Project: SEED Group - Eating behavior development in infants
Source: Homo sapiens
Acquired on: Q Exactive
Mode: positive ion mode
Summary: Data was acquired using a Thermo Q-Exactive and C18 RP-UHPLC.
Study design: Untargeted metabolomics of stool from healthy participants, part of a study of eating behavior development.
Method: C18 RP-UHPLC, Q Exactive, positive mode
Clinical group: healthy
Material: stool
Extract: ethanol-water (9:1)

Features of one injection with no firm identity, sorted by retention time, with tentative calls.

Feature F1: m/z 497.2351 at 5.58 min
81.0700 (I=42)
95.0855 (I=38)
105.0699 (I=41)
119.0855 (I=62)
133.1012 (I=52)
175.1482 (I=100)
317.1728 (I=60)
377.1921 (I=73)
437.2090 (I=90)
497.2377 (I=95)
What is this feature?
Mass differences fit C6H12O6 to 317.1728. Fragments with one fitting formula: 133.1012 C10H13+, 119.0855 C9H11+, 105.0699 C8H9+, 95.0855 C7H11+, 81.0700 C6H9+. No confident formula. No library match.

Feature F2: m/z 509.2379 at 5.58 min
85.0285 (I=14) C4H5O2+
165.0909 (I=17) C10H13O2+
172.9522 (I=21)
205.1222 (I=14) C13H17O2+
228.9785 (I=22)
329.1721 (I=23) C18H26NaO4+
389.1930 (I=32) C20H30NaO6+
435.1811 (I=18)
449.2136 (I=39) C22H34NaO8+ (C2H4O2 lost)
509.2329 (I=100) precursor
Annotation?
Likely formula C24H38O10 ([M+Na]+, ion C24H38NaO10+).

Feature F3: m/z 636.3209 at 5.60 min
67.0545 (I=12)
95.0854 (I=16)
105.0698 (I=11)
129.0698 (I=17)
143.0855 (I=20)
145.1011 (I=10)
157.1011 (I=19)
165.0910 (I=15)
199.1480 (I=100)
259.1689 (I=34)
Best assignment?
Fragments with one fitting formula: 157.1011 C12H13+, 145.1011 C11H13+, 143.0855 C11H11+, 129.0698 C10H9+, 105.0698 C8H9+, 95.0854 C7H11+, 67.0545 C5H7+. Tentative formulas, best first: C29H50NO14+ (score 0.40, explains 96%). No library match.

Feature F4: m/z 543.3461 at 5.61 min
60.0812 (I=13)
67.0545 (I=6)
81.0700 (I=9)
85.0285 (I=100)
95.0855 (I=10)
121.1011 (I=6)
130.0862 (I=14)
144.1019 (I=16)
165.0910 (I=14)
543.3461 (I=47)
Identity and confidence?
Tentative formulas, best first: C28H51N2O6S+ (score 0.66, explains 100%). If C28H51N2O6S+: assigned ions: 165.0910 C10H13O2+, 144.1019 C7H14NO2+, 130.0862 C6H12NO2+, 95.0855 C7H11+, 85.0285 C4H5O2+, 81.0700 C6H9+, 67.0545 C5H7+, 60.0812 C3H10N+. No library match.

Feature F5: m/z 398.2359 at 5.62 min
81.0700 (I=40) C6H9+
91.0542 (I=36) C7H7+
105.0698 (I=58) C8H9+
119.0855 (I=62) C9H11+
122.0269 (I=57) C3H8NO2S+
133.1011 (I=58) C10H13+
147.1167 (I=45) C11H15+
189.1637 (I=100) C14H21+
203.1793 (I=40) C15H23+
357.2787 (I=38)
Annotation?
Ion formula C21H36NO4S+; adduct and structure open. This scan alone may not settle the call.

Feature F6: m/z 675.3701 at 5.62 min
59.0496 (I=9) C3H7O+
87.0442 (I=6) C4H7O2+
89.0597 (I=15) C4H9O2+
117.0909 (I=4) C6H13O2+
133.0856 (I=7) C6H13O3+
225.1849 (I=5) C14H25O2+
481.3290 (I=20) C29H46NaO4+
499.3389 (I=100) C29H48NaO5+
500.3429 (I=13)
675.3671 (I=5) precursor
What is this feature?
Best ion formula, uncertain: C35H56NaO11+.

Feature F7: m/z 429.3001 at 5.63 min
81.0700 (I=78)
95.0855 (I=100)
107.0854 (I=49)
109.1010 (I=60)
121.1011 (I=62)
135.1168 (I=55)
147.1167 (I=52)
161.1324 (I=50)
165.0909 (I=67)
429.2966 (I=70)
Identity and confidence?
Fragments with one fitting formula: 161.1324 C12H17+, 147.1167 C11H15+, 135.1168 C10H15+, 109.1010 C8H13+, 107.0854 C8H11+, 95.0855 C7H11+, 81.0700 C6H9+. No confident formula. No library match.

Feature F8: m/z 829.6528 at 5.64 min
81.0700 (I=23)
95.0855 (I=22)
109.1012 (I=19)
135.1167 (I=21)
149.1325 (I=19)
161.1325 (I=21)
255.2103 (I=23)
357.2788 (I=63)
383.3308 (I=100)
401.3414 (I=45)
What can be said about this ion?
Fragments with one fitting formula: 161.1325 C12H17+, 149.1325 C11H17+, 135.1167 C10H15+, 109.1012 C8H13+, 95.0855 C7H11+, 81.0700 C6H9+. No confident formula. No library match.

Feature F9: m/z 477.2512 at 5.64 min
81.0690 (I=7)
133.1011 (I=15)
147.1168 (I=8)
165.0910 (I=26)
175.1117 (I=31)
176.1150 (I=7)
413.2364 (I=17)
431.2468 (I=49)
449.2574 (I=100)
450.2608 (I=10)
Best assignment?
Mass differences fit CO to 449.2574, CH2O2 to 431.2468, CH2O2 + H2O to 413.2364. Tentative formulas, best first: C25H38N2O5P+ (score 0.63, explains 83%); C26H38ClN2O4+ (score 0.09, explains 79%). Top candidate: [M+H]+ of C25H37N2O5P. If C25H38N2O5P+: assigned ions: 449.2574 C24H38N2O4P+, 431.2468 C24H36N2O3P+, 175.1117 C12H15O+, 165.0910 C10H13O2+, 147.1168 C11H15+, 133.1011 C10H13+, 81.0690 C6H9+. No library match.

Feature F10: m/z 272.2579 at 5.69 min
69.0688 (I=9)
81.0685 (I=9)
83.0841 (I=7)
95.0839 (I=10)
100.0740 (I=19)
224.2373 (I=15) C15H30N+ (CH4O2 lost)
236.2372 (I=12) C16H30N+ (2 H2O lost)
254.2476 (I=100) C16H32NO+ (H2O lost)
255.2510 (I=9)
272.2583 (I=31) precursor
Which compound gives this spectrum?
Likely formula C16H33NO2 ([M+H]+, ion C16H34NO2+). This scan alone may not settle the call.

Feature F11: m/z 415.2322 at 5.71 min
69.0701 (I=15) C5H9+
81.0700 (I=13) C6H9+
91.0542 (I=15) C7H7+
95.0855 (I=13) C7H11+
105.0698 (I=22) C8H9+
119.0855 (I=74) C9H11+
133.1011 (I=30) C10H13+
147.1168 (I=13) C11H15+
175.1481 (I=100) C13H19+
415.2286 (I=13) precursor
Best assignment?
Likely formula C21H34O8 ([M+H]+, ion C21H35O8+).
Chance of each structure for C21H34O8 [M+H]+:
  CC(=O)OC(C)C=CC1=C(C)CC(OC2OC(CO)C(O)C(O)C2O)CC1(C)C (in silico), p=0.11
  other, p=0.89

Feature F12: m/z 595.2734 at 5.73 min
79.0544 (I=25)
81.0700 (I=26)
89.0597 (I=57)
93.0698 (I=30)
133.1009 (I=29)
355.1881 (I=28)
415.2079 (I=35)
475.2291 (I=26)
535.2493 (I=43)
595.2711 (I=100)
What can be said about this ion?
Fragments with one fitting formula: 133.1009 C10H13+, 93.0698 C7H9+, 89.0597 C4H9O2+, 81.0700 C6H9+, 79.0544 C6H7+. Possible markers: 89.0597 (polyethylene glycol unit). No confident formula. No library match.

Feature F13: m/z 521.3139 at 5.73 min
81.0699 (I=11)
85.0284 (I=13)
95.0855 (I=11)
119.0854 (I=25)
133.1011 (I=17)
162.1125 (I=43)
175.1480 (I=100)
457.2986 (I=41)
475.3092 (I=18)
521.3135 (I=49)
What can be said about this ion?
Mass differences fit CH2O2 to 475.3092, CH2O2 + H2O to 457.2986. Fragments with one fitting formula: 162.1125 C7H16NO3+, 133.1011 C10H13+, 119.0854 C9H11+, 95.0855 C7H11+, 85.0284 C4H5O2+, 81.0699 C6H9+. Tentative formulas, best first: C29H46ClN2O4+ (score 0.28, explains 96%); C28H46N2O5P+ (score 0.09, explains 96%). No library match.

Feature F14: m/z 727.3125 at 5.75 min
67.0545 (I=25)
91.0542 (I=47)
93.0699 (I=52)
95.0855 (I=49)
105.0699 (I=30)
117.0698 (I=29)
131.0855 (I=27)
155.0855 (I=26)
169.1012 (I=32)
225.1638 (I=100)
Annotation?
Tentative formulas, best first: C30H51N2O18+ (score 0.88, explains 100%). If C30H51N2O18+: main product ions: 225.1638 C17H21+, 169.1012 C13H13+, 155.0855 C12H11+, 131.0855 C10H11+, 117.0698 C9H9+, 105.0699 C8H9+, 95.0855 C7H11+, 93.0699 C7H9+, 91.0542 C7H7+, 67.0545 C5H7+. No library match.

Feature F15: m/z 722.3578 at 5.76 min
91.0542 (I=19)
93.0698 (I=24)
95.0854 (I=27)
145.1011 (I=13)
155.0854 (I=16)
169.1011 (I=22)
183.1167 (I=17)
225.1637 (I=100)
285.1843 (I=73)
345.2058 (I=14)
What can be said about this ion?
Tentative formulas, best first: C33H56NO16+ (score 0.76, explains 100%). Top candidate: [M+NH4]+ of C33H52O16. If C33H56NO16+: fragment formulas: 345.2058 C21H29O4+, 285.1843 C19H25O2+, 225.1637 C17H21+, 183.1167 C14H15+, 169.1011 C13H13+, 155.0854 C12H11+, 145.1011 C11H13+, 95.0854 C7H11+, 93.0698 C7H9+, 91.0542 C7H7+. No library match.

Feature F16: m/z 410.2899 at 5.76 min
60.0812 (I=17) C3H10N+
81.0699 (I=14) C6H9+
93.0698 (I=26) C7H9+
95.0854 (I=16) C7H11+
107.0854 (I=17) C8H11+
119.0854 (I=28) C9H11+
133.1011 (I=17) C10H13+
163.1480 (I=28) C12H19+
189.1636 (I=43) C14H21+
410.2898 (I=100) precursor
Annotation?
Likely formula C23H39NO5 ([M+H]+, ion C23H40NO5+).
Chance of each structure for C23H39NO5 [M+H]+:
  CCC=CCC=CCC=CCCCC(O)CC(=O)OC(CCC(=O)[O-])[N+](C)(C)C (in silico), p=0.06
  other, p=0.94

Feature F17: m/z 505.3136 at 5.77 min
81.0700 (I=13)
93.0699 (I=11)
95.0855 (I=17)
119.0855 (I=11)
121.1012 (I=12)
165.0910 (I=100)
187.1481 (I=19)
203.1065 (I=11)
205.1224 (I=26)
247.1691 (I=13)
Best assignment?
Fragments with one fitting formula: 119.0855 C9H11+, 95.0855 C7H11+, 93.0699 C7H9+, 81.0700 C6H9+. Tentative formulas, best first: C27H46NaO7+ (score 0.29, explains 100%). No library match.

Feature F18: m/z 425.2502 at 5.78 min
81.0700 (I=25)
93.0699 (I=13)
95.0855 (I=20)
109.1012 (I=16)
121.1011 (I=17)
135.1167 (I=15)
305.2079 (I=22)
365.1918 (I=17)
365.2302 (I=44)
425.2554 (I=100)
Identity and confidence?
Mass differences fit C2H4O2 to 365.2302. Fragments with one fitting formula: 135.1167 C10H15+, 109.1012 C8H13+, 95.0855 C7H11+, 93.0699 C7H9+, 81.0700 C6H9+. Tentative formulas, best first: C21H38NaO7+ (score 0.16, explains 91%). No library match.

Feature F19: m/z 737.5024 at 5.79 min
67.0545 (I=7) C5H7+
85.0651 (I=7) C5H9O+
87.0442 (I=7) C4H7O2+
89.0597 (I=16) C4H9O2+ from *COC(C)CO
93.0698 (I=8) C7H9+
95.0855 (I=9) C7H11+
105.0699 (I=6) C8H9+
131.0856 (I=7) C10H11+
133.0859 (I=7) C6H13O3+
737.5027 (I=100) precursor
Annotation?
Likely PPG (12), CC(O)COC(C)COC(C)COC(C)COC(C)COC(C)COC(C)COC(C)COC(C)COC(C)COC(C)COC(C)CO (C36H74O13, [M+Na]+). Class: Organooxygen compounds. This ion alone may not settle the call.

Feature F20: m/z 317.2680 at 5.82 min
69.0702 (I=79) C5H9+
81.0700 (I=64) C6H9+
83.0856 (I=87) C6H11+
95.0855 (I=60) C7H11+
97.1011 (I=100) C7H13+
109.1011 (I=54) C8H13+
111.1167 (I=41) C8H15+
123.1167 (I=38) C9H15+
245.2261 (I=49) C18H29+ (H8O4 lost)
263.2366 (I=40) C18H31O+ (3 H2O lost)
What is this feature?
Likely 9,10-Dihydroxystearic acid, CCCCCCCCC(O)C(O)CCCCCCCC(=O)O or a close isomer (C18H36O4, [M+H]+). Class: Fatty Acyls.

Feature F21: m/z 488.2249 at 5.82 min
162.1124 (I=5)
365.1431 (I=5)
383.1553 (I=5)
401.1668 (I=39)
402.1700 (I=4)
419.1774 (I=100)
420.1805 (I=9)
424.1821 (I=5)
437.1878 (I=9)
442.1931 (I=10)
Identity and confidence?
Fragments with one fitting formula: 162.1124 C7H16NO3+. Tentative formulas, best first: C19H39NO11P+ (score 0.20, explains 72%). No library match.

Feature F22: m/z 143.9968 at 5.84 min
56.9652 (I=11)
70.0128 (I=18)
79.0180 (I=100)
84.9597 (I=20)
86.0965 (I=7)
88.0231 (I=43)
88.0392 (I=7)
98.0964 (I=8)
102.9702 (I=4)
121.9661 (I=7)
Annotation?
Fragments with one fitting formula: 79.0180 C5H3O+. No confident formula. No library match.

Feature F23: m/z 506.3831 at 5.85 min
85.0649 (I=25) C5H9O+
95.0855 (I=32) C7H11+
109.1012 (I=23) C8H13+
121.1010 (I=21)
189.1639 (I=24) C14H21+
195.0028 (I=39)
401.1671 (I=51)
419.1776 (I=100)
442.1967 (I=46)
460.2061 (I=44)
Best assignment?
Ion formula C30H52NO5+; adduct and structure open.
Chance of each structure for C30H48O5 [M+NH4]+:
  Asiatic Acid, CC1CCC2(C(=O)O)CCC3(C)C(=CCC4C5(C)CC(O)C(O)C(C)(CO)C5CCC43C)C2C1C, p=0.10
  other, p=0.90

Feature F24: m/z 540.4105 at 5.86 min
57.0340 (I=100) C3H5O+
59.0496 (I=32) C3H7O+
81.0700 (I=9) C6H9+
99.0804 (I=21) C6H11O+
101.0960 (I=6) C6H13O+
115.0753 (I=20) C6H11O2+
117.0910 (I=8) C6H13O2+
120.0807 (I=8)
157.1223 (I=55) C9H17O2+
166.0861 (I=11) C9H12NO2+
Which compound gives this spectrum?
Likely formula C27H54O9 ([M+NH4]+, ion C27H58NO9+). Class: Organooxygen compounds.
Chance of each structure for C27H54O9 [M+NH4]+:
  C=CCOCC(C)OCC(C)OCC(C)OCC(C)OCC(C)OCC(C)OCC(C)OCC(C)O (in silico), p=0.19
  C=CCOC(C)COC(C)COC(C)COC(C)COC(C)COC(C)COC(C)COC(C)CO (in silico), p=0.03
  other, p=0.78

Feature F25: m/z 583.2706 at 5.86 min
95.0855 (I=41) C7H11+
117.0698 (I=37) C9H9+
131.0855 (I=49) C10H11+
145.1011 (I=67) C11H13+
159.1168 (I=48) C12H15+
165.0910 (I=48) C10H13O2+
201.1636 (I=81) C15H21+
463.2258 (I=44)
523.2472 (I=60)
583.2705 (I=100) precursor
What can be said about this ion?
Best ion formula, uncertain: C27H44NaO12+. This ion alone may not settle the call.

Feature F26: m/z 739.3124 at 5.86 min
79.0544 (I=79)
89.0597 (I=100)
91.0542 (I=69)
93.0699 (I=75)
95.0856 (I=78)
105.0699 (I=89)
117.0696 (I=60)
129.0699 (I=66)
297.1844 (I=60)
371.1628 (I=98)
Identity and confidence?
Fragments with one fitting formula: 129.0699 C10H9+, 117.0696 C9H9+, 105.0699 C8H9+, 95.0856 C7H11+, 93.0699 C7H9+, 91.0542 C7H7+, 89.0597 C4H9O2+, 79.0544 C6H7+. Possible markers: 91.0542 (benzyl or tropylium), 89.0597 (polyethylene glycol unit). Tentative formulas, best first: C43H47O11+ (score 0.18, explains 91%). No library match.

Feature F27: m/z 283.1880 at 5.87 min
57.0703 (I=12) C4H9+
89.0597 (I=19)
95.0855 (I=14) C7H11+
109.1012 (I=24) C8H13+
135.0804 (I=12) C9H11O+
139.0753 (I=13) C8H11O2+
149.1325 (I=14) C11H17+
151.1482 (I=13) C11H19+
195.1379 (I=100) C12H19O2+ (C2H9NaO2 lost)
283.1879 (I=71) precursor
Best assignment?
Likely formula C14H28O4 ([M+Na]+, ion C14H28NaO4+). This scan alone may not settle the call.

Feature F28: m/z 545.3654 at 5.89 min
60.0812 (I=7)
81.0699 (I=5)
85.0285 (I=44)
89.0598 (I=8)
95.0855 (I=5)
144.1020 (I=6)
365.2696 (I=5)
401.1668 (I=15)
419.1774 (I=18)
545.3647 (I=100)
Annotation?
Fragments with one fitting formula: 144.1020 C7H14NO2+, 95.0855 C7H11+, 89.0598 C4H9O2+, 85.0285 C4H5O2+, 81.0699 C6H9+, 60.0812 C3H10N+. Possible markers: 89.0598 (polyethylene glycol unit), 85.0285 (the acylcarnitine marker). No confident formula. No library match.

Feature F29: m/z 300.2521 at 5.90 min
69.0702 (I=17) C5H9+
81.0700 (I=22) C6H9+
83.0857 (I=18) C6H11+
95.0855 (I=26) C7H11+
109.1012 (I=19) C8H13+
116.0706 (I=42) C5H10NO2+
184.2060 (I=34) C12H26N+
195.1379 (I=24)
240.2321 (I=37) C15H30NO+ (C2H4O2 lost)
300.2526 (I=100) precursor
Which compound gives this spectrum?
Best ion formula, uncertain: C17H34NO3+.

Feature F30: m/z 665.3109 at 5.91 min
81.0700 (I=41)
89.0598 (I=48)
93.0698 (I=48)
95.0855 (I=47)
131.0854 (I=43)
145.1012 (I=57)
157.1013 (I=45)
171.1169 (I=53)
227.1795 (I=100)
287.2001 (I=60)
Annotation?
Fragments with one fitting formula: 171.1169 C13H15+, 157.1013 C12H13+, 145.1012 C11H13+, 131.0854 C10H11+, 95.0855 C7H11+, 93.0698 C7H9+, 89.0598 C4H9O2+, 81.0700 C6H9+. Possible markers: 89.0598 (polyethylene glycol unit). No confident formula. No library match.

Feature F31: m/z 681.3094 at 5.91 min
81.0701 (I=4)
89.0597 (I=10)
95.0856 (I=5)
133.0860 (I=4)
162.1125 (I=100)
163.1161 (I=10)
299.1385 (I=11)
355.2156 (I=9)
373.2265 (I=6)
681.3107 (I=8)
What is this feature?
Fragments with one fitting formula: 162.1125 C7H16NO3+, 89.0597 C4H9O2+. No confident formula. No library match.

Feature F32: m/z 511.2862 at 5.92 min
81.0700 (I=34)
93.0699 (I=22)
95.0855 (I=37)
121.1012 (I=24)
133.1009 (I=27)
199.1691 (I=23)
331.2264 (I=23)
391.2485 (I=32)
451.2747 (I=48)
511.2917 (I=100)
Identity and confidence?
Fragments with one fitting formula: 133.1009 C10H13+, 95.0855 C7H11+, 93.0699 C7H9+, 81.0700 C6H9+. No confident formula. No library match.

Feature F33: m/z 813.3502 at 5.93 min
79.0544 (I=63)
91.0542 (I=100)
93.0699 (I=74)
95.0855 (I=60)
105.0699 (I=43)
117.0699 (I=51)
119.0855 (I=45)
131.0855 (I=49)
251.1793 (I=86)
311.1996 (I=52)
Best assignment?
Fragments with one fitting formula: 131.0855 C10H11+, 119.0855 C9H11+, 117.0699 C9H9+, 105.0699 C8H9+, 95.0855 C7H11+, 93.0699 C7H9+, 91.0542 C7H7+, 79.0544 C6H7+. Possible markers: 91.0542 (benzyl or tropylium). No confident formula. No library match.

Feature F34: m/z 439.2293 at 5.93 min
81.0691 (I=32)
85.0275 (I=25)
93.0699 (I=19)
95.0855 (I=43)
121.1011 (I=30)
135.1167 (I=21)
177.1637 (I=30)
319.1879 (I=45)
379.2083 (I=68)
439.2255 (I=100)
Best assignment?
Mass differences fit C2H4O2 to 379.2083. Fragments with one fitting formula: 135.1167 C10H15+, 95.0855 C7H11+, 93.0699 C7H9+. No confident formula. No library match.
